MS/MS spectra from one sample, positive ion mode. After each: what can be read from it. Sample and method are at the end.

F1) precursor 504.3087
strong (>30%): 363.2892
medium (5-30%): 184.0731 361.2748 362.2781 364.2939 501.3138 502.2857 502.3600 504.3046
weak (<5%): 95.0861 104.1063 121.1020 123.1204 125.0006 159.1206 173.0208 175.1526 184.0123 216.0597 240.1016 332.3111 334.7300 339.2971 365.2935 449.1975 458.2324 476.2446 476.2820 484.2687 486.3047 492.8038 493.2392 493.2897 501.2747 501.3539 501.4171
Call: The ion is C25H47NO7P+. Class: Glycerophospholipids. This scan alone may not settle the call. Confidence 0.97. tR 445 s.
Peak formulas, by exact mass: 95.0861: C7H11+; 104.1063: C5H14NO+; 121.1020: C9H13+; 184.0731: C5H15NO4P+; 361.2748: C23H37O3+; 363.2892: C23H39O3+; 504.3046: C25H47NO7P+ (precursor)

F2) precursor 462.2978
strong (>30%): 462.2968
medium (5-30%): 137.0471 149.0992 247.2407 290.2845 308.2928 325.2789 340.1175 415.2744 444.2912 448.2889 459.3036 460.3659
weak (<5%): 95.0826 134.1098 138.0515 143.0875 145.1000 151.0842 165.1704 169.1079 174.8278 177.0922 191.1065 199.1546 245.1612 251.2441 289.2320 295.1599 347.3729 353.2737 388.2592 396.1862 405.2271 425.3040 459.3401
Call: Ion formula probably C23H45NO6P+. This scan alone may not settle the call. tR 446 s.

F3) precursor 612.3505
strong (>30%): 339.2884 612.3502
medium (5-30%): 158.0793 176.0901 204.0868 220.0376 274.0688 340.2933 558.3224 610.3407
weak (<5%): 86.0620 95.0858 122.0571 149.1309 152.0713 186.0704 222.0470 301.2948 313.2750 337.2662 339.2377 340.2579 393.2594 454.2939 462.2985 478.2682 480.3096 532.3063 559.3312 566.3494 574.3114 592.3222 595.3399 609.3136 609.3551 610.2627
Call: Ion formula probably C28H55NO11P+. This scan alone may not settle the call. Confidence 0.69. tR 446 s.
Peak formulas, by exact mass: 204.0868: C8H14NO5+; 220.0376: C7H11NO5P+; 274.0688: C7H17NO8P+; 313.2750: C19H37O3+; 339.2884: C21H39O3+; 558.3224: C28H49NO8P+ (loss of 3 H2O); 612.3502: C28H55NO11P+ (precursor)

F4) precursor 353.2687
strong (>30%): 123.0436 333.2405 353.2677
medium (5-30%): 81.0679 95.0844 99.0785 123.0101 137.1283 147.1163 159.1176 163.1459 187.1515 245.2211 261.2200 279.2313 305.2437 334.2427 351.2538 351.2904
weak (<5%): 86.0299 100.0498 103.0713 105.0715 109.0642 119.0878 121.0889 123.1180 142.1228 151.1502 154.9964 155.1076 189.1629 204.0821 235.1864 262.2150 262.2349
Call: Ion formula probably C21H37O4+. tR 449 s.

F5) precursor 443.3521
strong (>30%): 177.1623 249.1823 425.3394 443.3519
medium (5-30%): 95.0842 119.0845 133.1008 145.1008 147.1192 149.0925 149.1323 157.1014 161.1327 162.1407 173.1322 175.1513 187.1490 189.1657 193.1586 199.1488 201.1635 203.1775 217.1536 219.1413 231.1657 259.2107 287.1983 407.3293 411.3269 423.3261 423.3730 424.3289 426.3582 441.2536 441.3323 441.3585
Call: The ion is C29H47O3+. tR 449 s.

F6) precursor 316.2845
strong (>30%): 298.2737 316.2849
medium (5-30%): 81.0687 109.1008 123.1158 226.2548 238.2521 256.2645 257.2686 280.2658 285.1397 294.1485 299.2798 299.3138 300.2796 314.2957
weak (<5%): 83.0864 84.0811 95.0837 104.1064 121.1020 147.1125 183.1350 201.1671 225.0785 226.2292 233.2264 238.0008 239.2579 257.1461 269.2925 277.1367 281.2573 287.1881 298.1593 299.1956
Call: Likely formula C18H37NO3 ([M+H]+, ion C18H38NO3+). Confidence 0.83. tR 449 s.
Peak formulas, by exact mass: 83.0864: C6H11+; 109.1008: C8H13+; 238.2521: C16H32N+ (loss of C2H6O3); 256.2645: C16H34NO+ (loss of C2H4O2); 298.2737: C18H36NO2+ (loss of H2O); 316.2849: C18H38NO3+ (precursor)

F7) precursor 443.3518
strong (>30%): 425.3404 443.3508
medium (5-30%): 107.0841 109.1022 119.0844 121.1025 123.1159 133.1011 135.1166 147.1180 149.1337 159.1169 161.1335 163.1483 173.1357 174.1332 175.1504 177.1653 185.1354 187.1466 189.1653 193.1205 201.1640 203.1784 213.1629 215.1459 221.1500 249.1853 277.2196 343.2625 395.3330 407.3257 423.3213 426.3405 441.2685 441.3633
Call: The ion is C29H47O3+. This scan alone may not settle the call. Confidence 0.98. tR 451 s.
Peak formulas, by exact mass: 109.1022: C8H13+; 123.1159: C9H15+; 133.1011: C10H13+; 135.1166: C10H15+; 159.1169: C12H15+; 161.1335: C12H17+; 163.1483: C12H19+; 201.1640: C15H21+; 203.1784: C15H23+; 213.1629: C16H21+; 249.1853: C16H25O2+; 343.2625: C23H35O2+; 395.3330: C28H43O+ (loss of CH4O2); 425.3404: C29H45O2+ (loss of H2O); 443.3508: C29H47O3+ (precursor)

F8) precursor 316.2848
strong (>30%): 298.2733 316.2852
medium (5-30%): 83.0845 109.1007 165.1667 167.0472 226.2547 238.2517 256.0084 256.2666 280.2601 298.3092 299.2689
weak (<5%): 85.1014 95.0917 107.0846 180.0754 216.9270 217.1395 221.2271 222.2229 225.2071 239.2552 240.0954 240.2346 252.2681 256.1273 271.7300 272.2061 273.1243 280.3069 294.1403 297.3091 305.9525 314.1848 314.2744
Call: Likely formula C18H37NO3 ([M+H]+, ion C18H38NO3+). Confidence 0.72. tR 451 s.
Peak formulas, by exact mass: 109.1007: C8H13+; 238.2517: C16H32N+ (loss of C2H6O3); 252.2681: C17H34N+ (loss of CH2O2 + H2O); 298.2733: C18H36NO2+ (loss of H2O); 316.2852: C18H38NO3+ (precursor)

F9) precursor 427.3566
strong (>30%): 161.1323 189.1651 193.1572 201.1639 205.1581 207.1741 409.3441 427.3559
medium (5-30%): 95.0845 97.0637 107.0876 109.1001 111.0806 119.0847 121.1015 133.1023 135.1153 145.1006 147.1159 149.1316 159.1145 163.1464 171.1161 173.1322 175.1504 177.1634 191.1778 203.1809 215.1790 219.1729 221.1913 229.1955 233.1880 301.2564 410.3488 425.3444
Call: The ion is C29H47O2+. This scan alone may not settle the call. tR 452 s.

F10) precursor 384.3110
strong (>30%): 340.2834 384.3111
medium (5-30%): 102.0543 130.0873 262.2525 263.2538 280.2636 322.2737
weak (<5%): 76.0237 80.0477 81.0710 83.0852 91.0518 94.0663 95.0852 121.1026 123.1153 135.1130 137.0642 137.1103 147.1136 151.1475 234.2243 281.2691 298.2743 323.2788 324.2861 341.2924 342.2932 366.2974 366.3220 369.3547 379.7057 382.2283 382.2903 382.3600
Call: Ion formula probably C22H42NO4+. Confidence 0.83. tR 452 s.
Peak formulas, by exact mass: 83.0852: C6H11+; 102.0543: C4H8NO2+; 130.0873: C6H12NO2+; 151.1475: C11H19+; 262.2525: C18H32N+; 280.2636: C18H34NO+; 322.2737: C20H36NO2+ (loss of C2H6O2); 340.2834: C20H38NO3+ (loss of C2H4O); 384.3111: C22H42NO4+ (precursor)

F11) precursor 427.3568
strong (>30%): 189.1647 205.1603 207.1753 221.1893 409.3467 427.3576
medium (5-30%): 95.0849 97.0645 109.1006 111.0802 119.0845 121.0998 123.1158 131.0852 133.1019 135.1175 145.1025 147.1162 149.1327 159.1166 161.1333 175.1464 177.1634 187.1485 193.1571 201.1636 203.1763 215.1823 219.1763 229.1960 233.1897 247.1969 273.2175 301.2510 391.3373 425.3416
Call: The ion is C29H47O2+. Confidence 1.00. tR 453 s.
Peak formulas, by exact mass: 95.0849: C7H11+; 97.0645: C6H9O+; 109.1006: C8H13+; 111.0802: C7H11O+; 131.0852: C10H11+; 133.1019: C10H13+; 135.1175: C10H15+; 147.1162: C11H15+; 149.1327: C11H17+; 159.1166: C12H15+; 161.1333: C12H17+; 177.1634: C13H21+; 187.1485: C14H19+; 189.1647: C14H21+; 201.1636: C15H21+; 207.1753: C14H23O+; 221.1893: C15H25O+; 229.1960: C17H25+; 233.1897: C16H25O+; 391.3373: C29H43+ (loss of 2 H2O); 409.3467: C29H45O+ (loss of H2O); 427.3576: C29H47O2+ (precursor)

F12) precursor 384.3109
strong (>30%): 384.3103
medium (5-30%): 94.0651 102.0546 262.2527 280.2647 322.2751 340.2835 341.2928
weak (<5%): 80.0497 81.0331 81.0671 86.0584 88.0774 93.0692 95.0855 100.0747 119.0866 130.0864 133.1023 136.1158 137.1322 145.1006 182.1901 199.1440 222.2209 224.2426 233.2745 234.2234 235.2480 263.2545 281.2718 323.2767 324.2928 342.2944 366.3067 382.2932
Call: Ion formula probably C22H42NO4+. Confidence 0.83. tR 453 s.
Peak formulas, by exact mass: 80.0497: C5H6N+; 94.0651: C6H8N+; 95.0855: C7H11+; 102.0546: C4H8NO2+; 130.0864: C6H12NO2+; 182.1901: C12H24N+; 262.2527: C18H32N+; 280.2647: C18H34NO+; 322.2751: C20H36NO2+ (loss of C2H6O2); 340.2835: C20H38NO3+ (loss of C2H4O); 384.3103: C22H42NO4+ (precursor)

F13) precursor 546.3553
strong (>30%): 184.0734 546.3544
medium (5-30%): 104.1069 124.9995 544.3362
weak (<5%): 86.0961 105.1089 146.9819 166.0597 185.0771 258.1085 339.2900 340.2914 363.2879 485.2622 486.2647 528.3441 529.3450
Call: Probably LPC 20:3, C28H52NO7P, as [M+H]+. Confidence 0.73. tR 454 s.
Peak formulas, by exact mass: 86.0961: C5H12N+; 104.1069: C5H14NO+; 124.9995: C2H6O4P+; 184.0734: C5H15NO4P+; 528.3441: C28H51NO6P+ (loss of H2O); 546.3544: C28H53NO7P+ (precursor)

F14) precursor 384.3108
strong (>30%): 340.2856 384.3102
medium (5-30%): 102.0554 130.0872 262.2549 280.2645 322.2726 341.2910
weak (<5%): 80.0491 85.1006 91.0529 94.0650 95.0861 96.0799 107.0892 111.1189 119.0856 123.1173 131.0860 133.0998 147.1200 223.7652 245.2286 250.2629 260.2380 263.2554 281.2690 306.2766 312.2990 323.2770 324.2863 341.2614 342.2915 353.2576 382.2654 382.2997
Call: Ion formula probably C22H42NO4+. Confidence 0.83. tR 455 s.
Peak formulas, by exact mass: 80.0491: C5H6N+; 85.1006: C6H13+; 94.0650: C6H8N+; 95.0861: C7H11+; 96.0799: C6H10N+; 102.0554: C4H8NO2+; 119.0856: C9H11+; 123.1173: C9H15+; 130.0872: C6H12NO2+; 131.0860: C10H11+; 280.2645: C18H34NO+; 322.2726: C20H36NO2+ (loss of C2H6O2); 340.2856: C20H38NO3+ (loss of C2H4O); 384.3102: C22H42NO4+ (precursor)

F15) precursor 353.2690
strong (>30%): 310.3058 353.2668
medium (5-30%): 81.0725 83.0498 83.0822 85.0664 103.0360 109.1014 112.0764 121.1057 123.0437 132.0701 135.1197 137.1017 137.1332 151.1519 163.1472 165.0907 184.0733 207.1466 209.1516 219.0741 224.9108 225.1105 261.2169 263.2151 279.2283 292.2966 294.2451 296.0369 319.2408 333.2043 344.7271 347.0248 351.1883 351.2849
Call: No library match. Formula: undetermined. Low-mass fragments fit 137.1332 C10H17+, 112.0764 C6H10NO+, 109.1014 C8H13+, 83.0498 C5H7O+. tR 456 s.

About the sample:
Source: Mus musculus
MS platform: maXis
This injection: health: TGFbrko; treatment: normal chow diet; extract: ethanol-water (9:1); time: 2-3 months; antibiotics: none; strain: FVB; material: feces; method: reverse phase C18, ESI positive, maXis Impact HD
Dataset: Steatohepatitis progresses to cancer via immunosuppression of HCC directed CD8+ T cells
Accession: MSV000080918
